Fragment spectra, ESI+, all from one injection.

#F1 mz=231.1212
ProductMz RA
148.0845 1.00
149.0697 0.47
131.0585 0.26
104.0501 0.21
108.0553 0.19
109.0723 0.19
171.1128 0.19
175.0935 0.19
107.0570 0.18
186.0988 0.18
Best ion formula, uncertain: C12H15N4O+. This spectrum alone may not be enough to confirm it. Much of the strong signal is not assigned to this ion. Retention time: 12.3 min.

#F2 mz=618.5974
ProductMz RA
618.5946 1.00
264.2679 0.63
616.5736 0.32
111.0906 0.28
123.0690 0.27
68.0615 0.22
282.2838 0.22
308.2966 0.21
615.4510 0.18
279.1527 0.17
Low-mass fragments fit 111.0906 C6H11N2+. No formula scored well. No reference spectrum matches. Retention time: 10.4 min.

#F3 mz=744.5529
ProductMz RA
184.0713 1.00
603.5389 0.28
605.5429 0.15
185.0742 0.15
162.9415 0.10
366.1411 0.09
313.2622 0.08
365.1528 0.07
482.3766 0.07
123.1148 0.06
Best ion formula, uncertain: C41H79NO8P+. Estimated probability 0.57. Retention time: 7.0 min.
Peaks:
- 482.3766: C28H53NO3P+
- 162.9415: C3O6P+

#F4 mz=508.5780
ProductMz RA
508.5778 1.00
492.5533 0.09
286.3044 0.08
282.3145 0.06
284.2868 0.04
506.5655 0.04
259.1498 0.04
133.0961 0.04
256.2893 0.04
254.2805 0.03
Best ion formula, uncertain: C35H74N+. Retention time: 13.2 min.

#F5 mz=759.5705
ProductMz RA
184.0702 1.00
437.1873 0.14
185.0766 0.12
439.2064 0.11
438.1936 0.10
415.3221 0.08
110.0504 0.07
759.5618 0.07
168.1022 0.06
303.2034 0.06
Best ion formula, uncertain: C42H81NO8P+. The selected precursor is its M+1 isotope peak. Retention time: 6.1 min.

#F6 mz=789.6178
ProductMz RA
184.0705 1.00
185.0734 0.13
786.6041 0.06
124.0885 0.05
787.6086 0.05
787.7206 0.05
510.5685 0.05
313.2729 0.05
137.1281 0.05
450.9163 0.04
Best ion formula, uncertain: C44H87NO8P+. The selected precursor is its M+1 isotope peak. Retention time: 10.9 min.

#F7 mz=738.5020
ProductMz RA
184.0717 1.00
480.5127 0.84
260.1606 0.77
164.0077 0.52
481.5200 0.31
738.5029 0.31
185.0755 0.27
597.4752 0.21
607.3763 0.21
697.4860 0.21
Best ion formula, uncertain: C41H73NO8P+. Likely class: Glycerophospholipids. Estimated probability 0.66. Retention time: 10.6 min.
Peaks:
- 738.5029: precursor
- 607.3763: C34H56O7P+
- 480.5127: C32H66NO+

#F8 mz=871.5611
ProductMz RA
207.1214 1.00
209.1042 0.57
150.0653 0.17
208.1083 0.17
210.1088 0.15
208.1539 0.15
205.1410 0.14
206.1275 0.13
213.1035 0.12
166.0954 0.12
No formula scored well. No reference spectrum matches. Retention time: 11.5 min.

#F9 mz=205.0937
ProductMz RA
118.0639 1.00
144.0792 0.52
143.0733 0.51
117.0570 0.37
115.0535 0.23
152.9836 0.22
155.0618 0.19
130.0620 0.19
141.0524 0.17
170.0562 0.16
Mass differences fit H2O + NH3 to 170.0562, C2H5NO2 to 130.0620. No formula scored well. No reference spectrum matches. Retention time: 1.7 min.

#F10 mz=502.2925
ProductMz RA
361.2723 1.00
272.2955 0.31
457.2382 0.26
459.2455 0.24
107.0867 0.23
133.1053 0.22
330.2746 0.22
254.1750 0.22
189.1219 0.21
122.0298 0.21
Mass differences fit C2H7N to 457.2382. No formula scored well. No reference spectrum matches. Retention time: 6.4 min.

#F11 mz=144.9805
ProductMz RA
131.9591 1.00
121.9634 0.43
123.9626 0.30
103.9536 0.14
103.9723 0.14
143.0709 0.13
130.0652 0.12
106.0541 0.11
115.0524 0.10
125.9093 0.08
Likely inorganic or metal-containing ion. Estimated probability 0.80. Retention time: 11.8 min.

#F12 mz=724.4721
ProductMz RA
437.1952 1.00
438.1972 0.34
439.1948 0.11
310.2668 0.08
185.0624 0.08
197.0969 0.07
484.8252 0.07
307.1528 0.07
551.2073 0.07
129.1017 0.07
Best ion formula, uncertain: C41H67NNaO8+. This ion alone may not settle the call. Retention time: 5.9 min.

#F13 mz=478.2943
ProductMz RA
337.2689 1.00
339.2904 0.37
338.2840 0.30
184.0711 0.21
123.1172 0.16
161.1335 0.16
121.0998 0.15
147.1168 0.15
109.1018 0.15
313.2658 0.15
Low-mass fragments fit 147.1168 C11H15+, 123.1172 C9H15+, 109.1018 C8H13+. No formula scored well. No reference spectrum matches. Retention time: 6.3 min.

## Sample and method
Organism or sample type: Homo sapiens
Mass spectrometer: maXis
Run details: material: cystic fibrosis sputum; treatment: culture in medium at set pH; dose: pH 7; clinical group: cystic fibrosis
Title: WinCF pH Experiment Dec 2015
Keywords: Cystic Fibrosis
